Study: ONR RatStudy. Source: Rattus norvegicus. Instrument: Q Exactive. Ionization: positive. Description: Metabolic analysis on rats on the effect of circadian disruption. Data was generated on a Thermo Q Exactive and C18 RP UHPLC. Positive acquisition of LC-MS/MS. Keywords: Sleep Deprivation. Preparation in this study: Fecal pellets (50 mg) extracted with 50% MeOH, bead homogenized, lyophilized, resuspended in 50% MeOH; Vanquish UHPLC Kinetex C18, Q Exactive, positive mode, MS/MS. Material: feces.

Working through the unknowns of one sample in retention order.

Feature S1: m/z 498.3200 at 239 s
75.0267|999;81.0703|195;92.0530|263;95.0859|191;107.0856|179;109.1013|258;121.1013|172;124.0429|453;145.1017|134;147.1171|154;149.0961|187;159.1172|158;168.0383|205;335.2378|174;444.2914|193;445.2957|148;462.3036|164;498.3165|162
Fragments with one fitting formula: 159.1172 C12H15+, 147.1171 C11H15+, 145.1017 C11H13+, 121.1013 C9H13+, 109.1013 C8H13+, 107.0856 C8H11+, 95.0859 C7H11+, 81.0703 C6H9+.

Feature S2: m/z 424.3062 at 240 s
81.0702|137 C6H9+;95.0854|122 C7H11+;107.0854|87 C8H11+;145.1020|84 C11H13+;159.1175|88 C12H15+;225.1642|88 C17H21+;235.1485|95;245.1545|172;253.1592|141;271.1696|224;317.2256|145;335.2371|470 C24H31O+ (H11NO4 lost);336.2423|116;353.2482|999 C24H33O2+ (H9NO3 lost);354.2520|284;371.2586|527 C24H35O3+ (2 H2O + NH3 lost);372.2605|130;389.2697|235 C24H37O4+ (H2O + NH3 lost)
[M+NH4]+ of C24H38O5; best candidate, uncertain: 7-Ketodeoxycholic acid, CC(CCC(=O)O)C1CCC2C3C(=O)CC4CC(O)CCC4(C)C3CC(O)C12C.
Possible structures for C24H38O5 [M+NH4]+ (probability): 7-Ketodeoxycholic acid, CC(CCC(=O)O)C1CCC2C3C(=O)CC4CC(O)CCC4(C)C3CC(O)C12C 0.65; none of these 0.35

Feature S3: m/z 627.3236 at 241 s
83.0858|65 C6H11+;108.0810|116 C7H10N+;126.0916|183 C7H12NO+;150.0917|999 C9H12NO+;151.0951|93;166.0689|272 C9H12NS+;168.0482|195 C8H10NOS+;168.1023|237 C9H14NO2+;180.1018|56 C10H14NO2+;210.0589|275 C10H12NO2S+;233.1655|136 C14H21N2O+;275.1756|836 C16H23N2O2+;276.1787|123;291.1519|87 C16H23N2OS+;293.1859|373 C16H25N2O3+;294.1902|64;335.1426|242;336.1455|42
Tentative composition C33H47N4O6S+.

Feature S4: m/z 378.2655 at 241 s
81.0702|54 C6H9+;95.0855|56 C7H11+;107.0857|64 C8H11+;109.1011|43 C8H13+;145.1014|41 C11H13+;175.1114|66 C12H15O+;189.1277|48 C13H17O+;195.1171|113 C15H15+;213.1279|50;251.1796|374 C19H23+;252.1842|73;269.1901|999 C19H25O+;270.1931|239;297.1846|99 C20H25O2+ (C2H11NO2 lost);315.1959|831 C20H27O3+ (C2H9NO lost);316.1993|240;359.2227|53;360.2581|71
C22H36NO4+; most likely C22H32O4 as [M+NH4]+. No structure assigned. Likely class: Prenol lipids.

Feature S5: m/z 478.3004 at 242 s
75.0267|999 C3H7S+;81.0704|204 C6H9+;92.0530|311 C3H10NS+;93.0702|177 C7H9+;95.0856|290 C7H11+;107.0858|239 C8H11+;109.1013|227 C8H13+;121.1016|137 C9H13+;147.1171|173 C11H15+;159.1171|161 C12H15+;209.1327|237 C16H17+;323.2376|150 C23H31O+;351.2332|285 C24H31O2+;415.2872|160;425.2697|167;443.2802|165;461.2878|230;478.2970|563 C27H44NO4S+ precursor
C27H44NO4S+; most likely C27H43NO4S as [M+H]+. No structure assigned. Likely class: Steroids and steroid derivatives. This scan alone may not settle the call.
Possible structures for C27H43NO4S [M+H]+ (probability): CSCCNC(=O)CCC(C)C1CCC2C3C(=O)CC4CC(O)CCC4(C)C3CC(=O)C12C (in silico) 0.12; none of these 0.88

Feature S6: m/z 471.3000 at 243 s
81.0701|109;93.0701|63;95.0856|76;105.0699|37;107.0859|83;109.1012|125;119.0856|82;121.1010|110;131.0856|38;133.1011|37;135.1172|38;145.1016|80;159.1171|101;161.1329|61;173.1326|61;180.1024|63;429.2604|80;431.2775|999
Fragments with one fitting formula: 173.1326 C13H17+, 161.1329 C12H17+, 159.1171 C12H15+, 145.1016 C11H13+, 121.1010 C9H13+, 119.0856 C9H11+, 109.1012 C8H13+, 107.0859 C8H11+, 95.0856 C7H11+, 93.0701 C7H9+, 81.0701 C6H9+.

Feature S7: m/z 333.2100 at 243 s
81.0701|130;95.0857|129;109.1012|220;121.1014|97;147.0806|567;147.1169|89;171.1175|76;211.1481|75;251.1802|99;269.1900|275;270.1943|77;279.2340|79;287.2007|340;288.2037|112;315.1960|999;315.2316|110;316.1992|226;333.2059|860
Fragments with one fitting formula: 171.1175 C13H15+, 147.1169 C11H15+, 121.1014 C9H13+, 109.1012 C8H13+, 95.0857 C7H11+, 81.0701 C6H9+.

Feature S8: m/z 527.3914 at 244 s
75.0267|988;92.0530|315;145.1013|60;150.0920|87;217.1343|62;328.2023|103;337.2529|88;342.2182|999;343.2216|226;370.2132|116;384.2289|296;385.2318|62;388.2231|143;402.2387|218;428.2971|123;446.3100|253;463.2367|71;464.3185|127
Fragments with one fitting formula: 150.0920 C9H12NO+, 145.1013 C11H13+.

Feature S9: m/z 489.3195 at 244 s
81.0702|263 C6H9+;93.0702|152 C7H9+;95.0858|228 C7H11+;107.0858|196 C8H11+;109.1011|277 C8H13+;119.0857|179 C9H11+;121.1012|179 C9H13+;133.1015|195 C10H13+;159.1175|163 C12H15+;401.2007|154;419.2112|168;437.2199|191;447.2051|330;448.2086|165;465.2156|999;466.2162|362;471.3102|251 C27H44NaO5+ (H2O lost);489.3174|995 C27H46NaO6+ precursor
C27H46NaO6+; most likely C27H46O6 as [M+Na]+. No structure assigned. This scan alone may not settle the call.

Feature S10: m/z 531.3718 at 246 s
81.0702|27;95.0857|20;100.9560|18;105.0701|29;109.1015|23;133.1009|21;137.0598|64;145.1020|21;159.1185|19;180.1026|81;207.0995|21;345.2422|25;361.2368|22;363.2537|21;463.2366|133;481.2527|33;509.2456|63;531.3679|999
Tentative composition C32H51O6+. This scan alone may not settle the call.

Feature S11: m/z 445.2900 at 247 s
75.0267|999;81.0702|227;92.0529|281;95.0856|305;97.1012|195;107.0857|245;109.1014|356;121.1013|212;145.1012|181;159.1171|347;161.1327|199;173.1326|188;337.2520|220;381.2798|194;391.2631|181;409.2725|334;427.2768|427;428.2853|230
Fragments with one fitting formula: 173.1326 C13H17+, 161.1327 C12H17+, 159.1171 C12H15+, 145.1012 C11H13+, 121.1013 C9H13+, 109.1014 C8H13+, 107.0857 C8H11+, 97.1012 C7H13+, 95.0856 C7H11+, 81.0702 C6H9+.

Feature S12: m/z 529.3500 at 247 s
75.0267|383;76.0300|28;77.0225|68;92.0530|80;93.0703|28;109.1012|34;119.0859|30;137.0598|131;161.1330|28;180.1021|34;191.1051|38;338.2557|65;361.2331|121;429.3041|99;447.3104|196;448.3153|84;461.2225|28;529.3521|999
Tentative composition C30H50NaO6+.

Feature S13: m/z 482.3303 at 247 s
75.0267|999 C3H7S+;76.0299|26;85.0650|28;92.0530|263 C3H10NS+;95.0856|28;147.1170|34;159.1171|48 C12H15+;161.1328|56 C12H17+;173.1327|28;174.0950|50 C8H16NOS+;199.1481|28;213.1637|27;319.2421|50 C24H31+;337.2527|90 C24H33O+;428.2989|89 C27H42NOS+ (3 H2O lost);429.3014|39;446.3092|151 C27H44NO2S+ (2 H2O lost);447.3100|51
[M+H]+ of C27H47NO4S; best candidate, uncertain: CSCCNC(=O)CCC(C)C1CCC2C3C(O)C(O)C4CC(O)CCC4(C)C3CCC12C. Likely class: Steroids and steroid derivatives.
Possible structures for C27H47NO4S [M+H]+ (probability): CSCCNC(=O)CCC(C)C1CCC2C3C(O)C(O)C4CC(O)CCC4(C)C3CCC12C 0.57; CSCCNC(=O)CCC(C)C1CCC2C3C(O)CC4CC(O)CCC4(C)C3CC(O)C12C 0.17; none of these 0.26

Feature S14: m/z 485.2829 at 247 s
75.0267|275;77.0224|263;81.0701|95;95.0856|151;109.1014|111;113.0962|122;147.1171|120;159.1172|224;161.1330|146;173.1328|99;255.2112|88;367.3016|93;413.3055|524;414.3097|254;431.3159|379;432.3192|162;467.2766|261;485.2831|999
Fragments with one fitting formula: 173.1328 C13H17+, 161.1330 C12H17+, 159.1172 C12H15+, 147.1171 C11H15+, 109.1014 C8H13+, 95.0856 C7H11+, 81.0701 C6H9+.

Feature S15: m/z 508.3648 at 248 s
72.0813|389;81.0702|276 C6H9+;95.0855|461 C7H11+;107.0859|410 C8H11+;109.1013|478 C8H13+;118.0865|999;119.0857|260 C9H11+;121.1015|337 C9H13+;145.1016|162 C11H13+;147.1170|144 C11H15+;159.1178|153 C12H15+;161.1322|146 C12H17+;187.1481|242 C14H19+;299.2020|286;409.2737|147 C27H37O3+ (C2H13NO3 lost);411.3274|322 C28H43O2+ (CH7NO4 lost);427.2839|374 C27H39O4+ (C2H11NO2 lost);445.2933|593 C27H41O5+ (C2H9NO lost)
Tentative composition C29H50NO6+.

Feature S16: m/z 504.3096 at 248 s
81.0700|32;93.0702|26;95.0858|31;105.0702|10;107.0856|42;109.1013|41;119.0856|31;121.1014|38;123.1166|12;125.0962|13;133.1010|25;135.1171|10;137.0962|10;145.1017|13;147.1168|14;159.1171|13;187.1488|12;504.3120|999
Ranked ion formulas (unconfirmed): C25H47NO7P+ 0.50; C32H42NO4+ 0.18. If right, neutral C25H46NO7P, [M+H]+. If C25H47NO7P+: fragments: 187.1488 C14H19+, 159.1171 C12H15+, 147.1168 C11H15+, 145.1017 C11H13+, 137.0962 C9H13O+, 135.1171 C10H15+, 133.1010 C10H13+, 125.0962 C8H13O+, 123.1166 C9H15+, 121.1014 C9H13+, 119.0856 C9H11+, 109.1013 C8H13+, 107.0856 C8H11+, 105.0702 C8H9+, 95.0858 C7H11+, 93.0702 C7H9+, 81.0700 C6H9+.

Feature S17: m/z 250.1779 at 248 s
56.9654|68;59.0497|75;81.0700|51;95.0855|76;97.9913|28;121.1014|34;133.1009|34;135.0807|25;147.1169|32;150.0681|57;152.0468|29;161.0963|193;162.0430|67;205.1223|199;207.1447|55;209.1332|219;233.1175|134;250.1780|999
Ion formula C13H25NNaO2+; adduct and structure open. This ion alone may not settle the call.

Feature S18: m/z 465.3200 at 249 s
75.0267|890;81.0703|593 C6H9+;92.0530|324;93.0699|407 C7H9+;95.0858|477 C7H11+;105.0700|282 C8H9+;107.0855|363 C8H11+;109.1016|470 C8H13+;119.0858|359 C9H11+;121.1015|387 C9H13+;123.1170|371 C9H15+;133.1013|259 C10H13+;147.1172|400 C11H15+;159.1166|322 C12H15+;395.2961|254;429.2999|362 C27H41O4+ (2 H2O lost);447.3086|999 C27H43O5+ (H2O lost);448.3130|360
Tentative composition C27H45O6+. This scan alone may not settle the call.

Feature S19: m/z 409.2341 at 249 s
81.0701|61 C6H9+;93.0699|41 C7H9+;95.0856|64 C7H11+;107.0857|42 C8H11+;109.1013|47 C8H13+;121.1012|21 C9H13+;133.1014|21 C10H13+;135.1168|57 C10H15+;145.1016|23 C11H13+;147.1169|25 C11H15+;336.2400|24;354.2514|81;355.2623|132;356.2670|23;372.2618|48;373.2749|49;390.2738|44;409.2356|999 C24H34NaO4+ precursor
Tentative composition C24H34NaO4+.

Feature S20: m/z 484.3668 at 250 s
75.0267|316;81.0702|126 C6H9+;92.0530|120;95.0858|205 C7H11+;109.1015|172 C8H13+;110.0273|122;121.1012|133 C9H13+;135.1170|136 C10H15+;145.1015|126 C11H13+;147.1169|165 C11H15+;159.1170|291 C12H15+;161.1326|169 C12H17+;367.3006|126 C26H39O+;413.3058|999 C27H41O3+ (H9NO3 lost);414.3088|294;431.3162|710 C27H43O4+ (2 H2O + NH3 lost);432.3193|243;448.2869|124
Tentative composition C27H50NO6+. This scan alone may not settle the call.
Possible structures for C27H46O6 [M+NH4]+ (probability): CC(CCC(O)C(C)C(=O)O)C1CCC2C3C(O)CC4CC(O)CCC4(C)C3CC(O)C12C 0.08; CC(CCCC(C)(O)C(=O)O)C1CCC2C3C(O)CC4CC(O)CCC4(C)C3CC(O)C12C 0.07; none of these 0.85

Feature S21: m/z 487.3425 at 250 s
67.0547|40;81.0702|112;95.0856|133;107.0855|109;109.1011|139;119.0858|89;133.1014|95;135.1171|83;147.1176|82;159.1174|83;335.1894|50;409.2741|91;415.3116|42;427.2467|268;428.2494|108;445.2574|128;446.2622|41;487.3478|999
Fragments with one fitting formula: 159.1174 C12H15+, 147.1176 C11H15+, 135.1171 C10H15+, 133.1014 C10H13+, 119.0858 C9H11+, 109.1011 C8H13+, 107.0855 C8H11+, 95.0856 C7H11+, 81.0702 C6H9+, 67.0547 C5H7+.

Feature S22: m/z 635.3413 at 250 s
79.9034|62;81.0704|64 C6H9+;84.8933|65;140.0681|89 C5H11NNaO2+;148.0735|333 C7H11NNaO+;180.1020|271 C10H14NO2+;190.0838|151 C9H13NNaO2+;202.0842|999 C10H13NNaO2+;203.0875|74;313.1521|241;315.1677|774;316.1706|107;327.1693|401;345.1451|89;480.2483|70;492.2474|76;540.1563|64;590.8492|93
Tentative composition C33H48N4NaO7+.

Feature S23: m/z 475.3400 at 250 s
69.0704|106 C5H9+;81.0702|297 C6H9+;85.0651|104 C5H9O+;93.0702|164 C7H9+;95.0857|416 C7H11+;105.0701|244 C8H9+;107.0856|325 C8H11+;109.1014|406 C8H13+;119.0857|193 C9H11+;121.1013|289 C9H13+;123.1168|170 C9H15+;133.1012|231 C10H13+;135.1172|252 C10H15+;145.1019|109 C11H13+;147.1170|110 C11H15+;159.1171|231 C12H15+;161.1328|101 C12H17+;475.3436|999 C29H47O5+ precursor
Tentative composition C29H47O5+.

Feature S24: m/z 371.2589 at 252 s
81.0702|147 C6H9+;95.0857|194 C7H11+;107.0856|115 C8H11+;145.1015|124 C11H13+;147.1169|110 C11H15+;157.1015|322 C12H13+;159.1172|231 C12H15+;171.1173|119 C13H15+;183.1169|168 C14H15+;185.1327|110 C14H17+;197.1325|136 C15H17+;211.1485|230 C16H19+;225.1648|114 C17H21+;252.1874|230 C19H24+•;335.2375|267 C24H31O+ (2 H2O lost);353.2484|999 C24H33O2+ (H2O lost);354.2516|306;371.2590|535 C24H35O3+ precursor
C24H35O3+; most likely C24H38O5 as [M+H-2H2O]+. No structure assigned.
Possible structures for C24H38O5 [M+H-2H2O]+ (probability): CC(CCC(=O)O)C1CCC2C3C(=CC(O)C12C)C1(C)CCC(O)CC1CC3O 0.12; CC(CCC(=O)O)C1CCC2C3C(=O)C(O)C4CC(O)CCC4(C)C3CCC12C 0.10; CC(CCC(=O)O)C1CCC2C3C(O)C=C4CC(O)CCC4(C)C3C(O)CC12C 0.03; none of these 0.75

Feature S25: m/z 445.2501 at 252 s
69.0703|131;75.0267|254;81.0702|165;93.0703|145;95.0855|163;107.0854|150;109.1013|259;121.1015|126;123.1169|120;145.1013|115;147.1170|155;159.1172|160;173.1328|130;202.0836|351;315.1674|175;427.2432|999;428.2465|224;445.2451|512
Fragments with one fitting formula: 173.1328 C13H17+, 159.1172 C12H15+, 147.1170 C11H15+, 145.1013 C11H13+, 123.1169 C9H15+, 121.1015 C9H13+, 109.1013 C8H13+, 107.0854 C8H11+, 95.0855 C7H11+, 93.0703 C7H9+, 81.0702 C6H9+, 69.0703 C5H9+.
